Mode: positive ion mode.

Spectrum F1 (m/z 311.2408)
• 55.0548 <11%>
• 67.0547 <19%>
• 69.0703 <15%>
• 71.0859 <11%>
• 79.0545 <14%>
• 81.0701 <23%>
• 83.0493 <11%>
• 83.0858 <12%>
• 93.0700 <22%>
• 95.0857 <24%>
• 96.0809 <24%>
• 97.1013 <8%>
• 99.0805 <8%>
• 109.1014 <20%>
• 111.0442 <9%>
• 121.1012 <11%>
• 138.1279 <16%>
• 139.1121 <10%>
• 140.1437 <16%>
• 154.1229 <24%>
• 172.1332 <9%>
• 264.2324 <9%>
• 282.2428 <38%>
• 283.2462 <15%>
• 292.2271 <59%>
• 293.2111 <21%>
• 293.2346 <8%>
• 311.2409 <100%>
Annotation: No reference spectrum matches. No confident formula. By mass alone: 140.1437 C9H18N+, 139.1121 C9H15O+, 109.1014 C8H13+, 99.0805 C6H11O+, 97.1013 C7H13+, 96.0809 C6H10N+, 95.0857 C7H11+, 93.0700 C7H9+, 83.0858 C6H11+, 83.0493 C5H7O+, 81.0701 C6H9+, 79.0545 C6H7+, 71.0859 C5H11+, 69.0703 C5H9+, 67.0547 C5H7+, 55.0548 C4H7+. Observed at 6.1 min.

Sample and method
Mass spectrometer: Q Exactive
Method: C18 RP-UHPLC Q Exactive positive
Run type: blank
Data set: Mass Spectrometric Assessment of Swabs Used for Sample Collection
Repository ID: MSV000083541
